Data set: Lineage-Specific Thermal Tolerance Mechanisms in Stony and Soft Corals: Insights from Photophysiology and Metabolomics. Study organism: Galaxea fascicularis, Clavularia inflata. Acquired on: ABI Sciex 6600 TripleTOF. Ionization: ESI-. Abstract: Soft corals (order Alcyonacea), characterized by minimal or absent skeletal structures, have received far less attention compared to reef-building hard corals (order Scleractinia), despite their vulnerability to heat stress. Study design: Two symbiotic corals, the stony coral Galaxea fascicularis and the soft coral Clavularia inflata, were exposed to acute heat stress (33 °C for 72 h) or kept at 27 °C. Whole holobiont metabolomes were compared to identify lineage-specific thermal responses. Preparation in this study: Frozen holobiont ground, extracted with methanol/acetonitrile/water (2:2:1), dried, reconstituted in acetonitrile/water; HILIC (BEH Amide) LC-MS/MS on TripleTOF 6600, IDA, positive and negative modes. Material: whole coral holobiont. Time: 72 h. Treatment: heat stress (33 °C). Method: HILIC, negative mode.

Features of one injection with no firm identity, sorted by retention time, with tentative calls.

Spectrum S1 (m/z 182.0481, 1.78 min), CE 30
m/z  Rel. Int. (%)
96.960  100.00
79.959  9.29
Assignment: C5H12NO4S-; most likely C5H13NO4S as [M-H]-. No structure assigned. This scan alone may not settle the call. (p = 0.87).
Annotated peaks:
- m/z 96.960 HO4S- (loss of C5H11N)

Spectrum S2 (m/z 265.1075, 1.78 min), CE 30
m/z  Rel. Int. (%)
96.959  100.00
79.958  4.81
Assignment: Tentative composition C14H17O5-. Much of the strong signal is not assigned to this ion. The spectrum may be mixed.

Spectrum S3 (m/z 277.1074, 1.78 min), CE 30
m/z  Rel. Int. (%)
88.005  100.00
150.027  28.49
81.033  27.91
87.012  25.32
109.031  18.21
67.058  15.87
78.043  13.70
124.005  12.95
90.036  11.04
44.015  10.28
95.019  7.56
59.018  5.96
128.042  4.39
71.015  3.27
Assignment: Tentative composition C15H17O5-. This scan alone may not settle the call. Much of the strong signal is not assigned to this ion.

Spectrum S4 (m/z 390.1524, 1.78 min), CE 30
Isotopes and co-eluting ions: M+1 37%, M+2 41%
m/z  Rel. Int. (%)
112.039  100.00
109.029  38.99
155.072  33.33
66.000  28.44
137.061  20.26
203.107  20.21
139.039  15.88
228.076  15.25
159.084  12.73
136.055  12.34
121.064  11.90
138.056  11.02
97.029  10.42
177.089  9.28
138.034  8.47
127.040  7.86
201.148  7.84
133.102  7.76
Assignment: C20H24NO7-; most likely C20H25NO7 as [M-H]-. No structure assigned. (p = 0.90).
Annotated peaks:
- m/z 203.107 C13H15O2- (loss of C7H9NO5)
- m/z 155.072 C8H11O3-
- m/z 139.039 C7H7O3-
- m/z 138.056 C7H8NO2-
- m/z 137.061 C8H9O2-
- m/z 133.102 C10H13-
- m/z 127.040 C6H7O3-
- m/z 112.039 C5H6NO2-
- m/z 109.029 C6H5O2-
- m/z 97.029 C5H5O2-
- m/z 66.000 C3NO-

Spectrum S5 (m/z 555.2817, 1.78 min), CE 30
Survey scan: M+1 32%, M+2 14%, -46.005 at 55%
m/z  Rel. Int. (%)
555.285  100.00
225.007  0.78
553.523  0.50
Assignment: Tentative composition C25H47O11S-. (p = 0.57).
Annotated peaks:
- m/z 555.285 C25H47O11S- precursor
- m/z 225.007 C6H9O7S-

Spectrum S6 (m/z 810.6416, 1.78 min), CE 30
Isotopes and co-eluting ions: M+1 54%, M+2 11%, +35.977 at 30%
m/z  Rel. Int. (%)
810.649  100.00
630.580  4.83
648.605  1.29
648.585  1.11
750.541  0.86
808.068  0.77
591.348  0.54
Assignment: Tentatively the lipid HexCer 41:3;O3 (C47H87NO9, [M-H]-). The selected precursor is its M+2 isotope peak. (p = 0.50)

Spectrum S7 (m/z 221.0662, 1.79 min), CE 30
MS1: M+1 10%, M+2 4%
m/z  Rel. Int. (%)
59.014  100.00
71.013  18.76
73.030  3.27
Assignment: Tentative composition C8H13O7-. (p = 0.61).
Annotated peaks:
- m/z 71.013 C3H3O2- (loss of C5H10O5)
- m/z 59.014 C2H3O2- (loss of C6H10O5)
Possible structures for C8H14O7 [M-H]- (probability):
- CC(=O)OCC(O)C1OC(O)C(O)C1O, p=10%
- CC(=O)OCC1OC(O)C(O)C(O)C1O, p=10%
- [(2S,3R,5S,6R)-2,3,4,5,6-pentahydroxycyclohexyl] acetate, CC(=O)OC1C(O)C(O)C(O)C(O)C1O, p=4%
- CC(=O)OC1OC(C(O)CO)C(O)C1O, p=3%
- other, p=73%

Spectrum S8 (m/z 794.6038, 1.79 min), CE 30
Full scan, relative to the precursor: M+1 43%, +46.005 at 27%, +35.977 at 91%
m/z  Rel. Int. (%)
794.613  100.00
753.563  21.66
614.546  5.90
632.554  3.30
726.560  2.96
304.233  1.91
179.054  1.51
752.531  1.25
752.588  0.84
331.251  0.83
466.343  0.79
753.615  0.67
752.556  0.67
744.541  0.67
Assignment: Likely the lipid PC O-38:4 (C46H86NO7P, [M-H]-). This ion alone may not settle the call. (p = 0.74)

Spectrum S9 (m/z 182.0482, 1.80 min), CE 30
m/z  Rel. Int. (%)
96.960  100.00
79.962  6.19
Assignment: Tentative composition C5H12NO4S-. (p = 0.68).
Annotated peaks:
- m/z 96.960 HO4S- (loss of C5H11N)

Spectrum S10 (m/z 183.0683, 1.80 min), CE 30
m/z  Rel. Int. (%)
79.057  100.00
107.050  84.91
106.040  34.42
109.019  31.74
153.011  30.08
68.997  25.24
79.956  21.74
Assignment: C9H11O4-; most likely C9H12O4 as [M-H]-. No structure assigned. (p = 0.89).
Annotated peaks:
- m/z 107.050 C7H7O- (loss of C2H4O3)
- m/z 79.057 C6H7- (loss of C3H4O4)
- m/z 68.997 C3HO2- (loss of C6H10O2)
Possible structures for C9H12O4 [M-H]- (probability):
- COC(=O)C1CC=CCC1C(=O)O, p=16%
- other, p=84%

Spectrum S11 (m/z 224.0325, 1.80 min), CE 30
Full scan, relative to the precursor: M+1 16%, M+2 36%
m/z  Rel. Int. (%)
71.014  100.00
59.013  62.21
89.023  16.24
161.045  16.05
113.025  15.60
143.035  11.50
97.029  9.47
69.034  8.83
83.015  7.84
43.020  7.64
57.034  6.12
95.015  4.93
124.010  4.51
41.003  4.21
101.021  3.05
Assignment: Tentative composition C7H11ClNO5-. (p = 0.53).
Annotated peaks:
- m/z 161.045 C6H9O5- (loss of CH2ClN)
- m/z 143.035 C6H7O4- (loss of CH4ClNO)
- m/z 113.025 C5H5O3- (loss of C2H6ClNO2)
- m/z 97.029 C5H5O2- (loss of C2H6ClNO3)
- m/z 95.015 C5H3O2- (loss of C2H8ClNO3)
- m/z 89.023 C3H5O3- (loss of C4H6ClNO2)
- m/z 83.015 C4H3O2- (loss of C3H8ClNO3)
- m/z 71.014 C3H3O2- (loss of C4H8ClNO3)
- m/z 69.034 C4H5O- (loss of C3H6ClNO4)
- m/z 59.013 C2H3O2- (loss of C5H8ClNO3)
- m/z 57.034 C3H5O- (loss of C4H6ClNO4)
- m/z 43.020 C2H3O- (loss of C5H8ClNO4)
- m/z 41.003 C2HO- (loss of C5H10ClNO4)

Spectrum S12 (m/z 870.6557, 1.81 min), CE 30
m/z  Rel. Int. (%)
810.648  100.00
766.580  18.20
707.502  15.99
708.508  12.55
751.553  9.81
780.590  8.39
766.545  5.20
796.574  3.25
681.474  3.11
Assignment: Tentative composition C49H92NO11-. This scan alone may not settle the call. (p = 0.71) The spectrum may be mixed.
Annotated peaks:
- m/z 810.648 C47H88NO9- (loss of C2H4O2)
- m/z 766.580 C44H80NO9- (loss of C5H12O2)

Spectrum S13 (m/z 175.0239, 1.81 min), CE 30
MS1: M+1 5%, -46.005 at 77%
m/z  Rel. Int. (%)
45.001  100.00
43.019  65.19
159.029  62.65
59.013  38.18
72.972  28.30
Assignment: Tentative composition C6H7O6-.

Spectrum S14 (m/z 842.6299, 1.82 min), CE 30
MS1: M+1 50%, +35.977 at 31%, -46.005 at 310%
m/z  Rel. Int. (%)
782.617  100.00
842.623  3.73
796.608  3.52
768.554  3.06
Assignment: Tentative composition C47H88NO11-. This scan alone may not settle the call. (p = 0.80).
Annotated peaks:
- m/z 782.617 C45H84NO9- (loss of C2H4O2)

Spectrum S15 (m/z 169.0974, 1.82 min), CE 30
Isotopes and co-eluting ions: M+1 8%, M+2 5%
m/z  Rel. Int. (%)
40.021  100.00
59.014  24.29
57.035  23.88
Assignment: Tentative composition C8H13N2O2-. (p = 0.51).
Annotated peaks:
- m/z 59.014 C2H3O2- (loss of C6H10N2)
- m/z 57.035 C3H5O- (loss of C5H8N2O)
- m/z 40.021 C2H2N- (loss of C6H11NO2)

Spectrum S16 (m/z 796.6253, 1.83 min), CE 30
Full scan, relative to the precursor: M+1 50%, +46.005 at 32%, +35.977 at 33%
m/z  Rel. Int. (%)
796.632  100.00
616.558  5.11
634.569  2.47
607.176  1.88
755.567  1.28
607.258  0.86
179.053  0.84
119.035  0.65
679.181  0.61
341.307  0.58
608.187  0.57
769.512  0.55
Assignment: C46H86NO9-; most likely C46H87NO9 as [M-H]-. No structure assigned. Class: Sphingolipids. This scan alone may not settle the call. (p = 0.85).
Annotated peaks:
- m/z 796.632 C46H86NO9- precursor
- m/z 341.307 C21H41O3-
- m/z 119.035 C4H7O4-

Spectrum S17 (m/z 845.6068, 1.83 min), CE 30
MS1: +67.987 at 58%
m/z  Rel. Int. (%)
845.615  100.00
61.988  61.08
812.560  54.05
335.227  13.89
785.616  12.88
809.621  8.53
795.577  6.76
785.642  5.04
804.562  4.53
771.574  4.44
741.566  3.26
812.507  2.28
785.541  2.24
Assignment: Tentative composition C46H87NO10P-. The selected precursor is its M+1 isotope peak. (p = 0.76)

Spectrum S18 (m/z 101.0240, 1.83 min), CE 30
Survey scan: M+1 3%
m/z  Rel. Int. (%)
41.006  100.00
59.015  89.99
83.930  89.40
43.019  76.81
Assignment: Ion formula C4H5O3-; adduct and structure open.

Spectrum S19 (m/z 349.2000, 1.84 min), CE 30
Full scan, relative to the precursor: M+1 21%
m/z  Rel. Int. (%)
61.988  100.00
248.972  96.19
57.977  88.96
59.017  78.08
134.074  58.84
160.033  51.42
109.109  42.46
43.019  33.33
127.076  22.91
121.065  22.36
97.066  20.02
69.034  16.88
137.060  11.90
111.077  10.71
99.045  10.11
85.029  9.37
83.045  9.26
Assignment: Ion formula C20H29O5-; adduct and structure open. This scan alone may not settle the call. Much of the strong signal is not assigned to this ion.

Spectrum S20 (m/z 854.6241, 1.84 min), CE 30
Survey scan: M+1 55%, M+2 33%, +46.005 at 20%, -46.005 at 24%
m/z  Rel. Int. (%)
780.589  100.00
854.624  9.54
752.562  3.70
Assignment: Tentative composition C48H89NO9P-. Class: Glycerophospholipids. This scan alone may not settle the call. (p = 0.82).
Annotated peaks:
- m/z 854.624 C48H89NO9P- precursor
- m/z 780.589 C45H83NO7P- (loss of C3H6O2)

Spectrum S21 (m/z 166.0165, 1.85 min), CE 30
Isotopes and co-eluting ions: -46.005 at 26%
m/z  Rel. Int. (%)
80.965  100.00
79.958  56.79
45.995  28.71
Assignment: Ion formula C4H8NO4S-; adduct and structure open. (p = 0.97).
Annotated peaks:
- m/z 80.965 HO3S- (loss of C4H7NO)

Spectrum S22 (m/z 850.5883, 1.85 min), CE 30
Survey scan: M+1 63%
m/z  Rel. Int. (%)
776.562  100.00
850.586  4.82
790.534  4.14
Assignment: Likely the lipid PC O-38:6 (C46H82NO7P, [M+CH3COO]-). (p = 0.88).
Annotated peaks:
- m/z 790.534 C45H77NO8P- (loss of C3H8O)

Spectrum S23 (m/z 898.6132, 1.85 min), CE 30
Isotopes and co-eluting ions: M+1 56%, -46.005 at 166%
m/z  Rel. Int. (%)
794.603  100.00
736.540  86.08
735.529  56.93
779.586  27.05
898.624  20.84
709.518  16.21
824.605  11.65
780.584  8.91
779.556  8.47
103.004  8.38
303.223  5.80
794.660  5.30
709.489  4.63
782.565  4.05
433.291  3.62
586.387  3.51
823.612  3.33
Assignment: Tentative composition C49H89NO11P-. This ion alone may not settle the call. (p = 0.77).
Annotated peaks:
- m/z 898.624 C49H89NO11P- precursor
- m/z 794.660 C47H88NO8- (loss of C2HO3P)
- m/z 779.586 C42H84O10P- (loss of C7H5NO)
- m/z 103.004 C3H3O4-

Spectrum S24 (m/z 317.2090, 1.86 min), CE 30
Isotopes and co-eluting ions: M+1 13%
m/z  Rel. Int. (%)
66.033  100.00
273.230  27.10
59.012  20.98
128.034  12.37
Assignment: Tentative composition C20H29O3-. This scan alone may not settle the call.

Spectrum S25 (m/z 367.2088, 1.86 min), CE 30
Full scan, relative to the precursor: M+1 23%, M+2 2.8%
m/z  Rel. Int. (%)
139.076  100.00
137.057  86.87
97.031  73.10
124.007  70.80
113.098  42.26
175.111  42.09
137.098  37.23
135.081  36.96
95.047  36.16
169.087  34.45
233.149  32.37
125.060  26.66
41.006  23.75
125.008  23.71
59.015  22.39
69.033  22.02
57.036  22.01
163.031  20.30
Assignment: Tentative composition C20H31O6-. This scan alone may not settle the call. (p = 0.78).
Annotated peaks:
- m/z 175.111 C12H15O- (loss of C8H16O5)
- m/z 169.087 C9H13O3- (loss of C11H18O3)
- m/z 139.076 C8H11O2-
- m/z 137.098 C9H13O-
- m/z 135.081 C9H11O-
- m/z 125.060 C7H9O2-
- m/z 113.098 C7H13O-
- m/z 97.031 C5H5O2-
- m/z 69.033 C4H5O-
- m/z 59.015 C2H3O2-
- m/z 57.036 C3H5O-
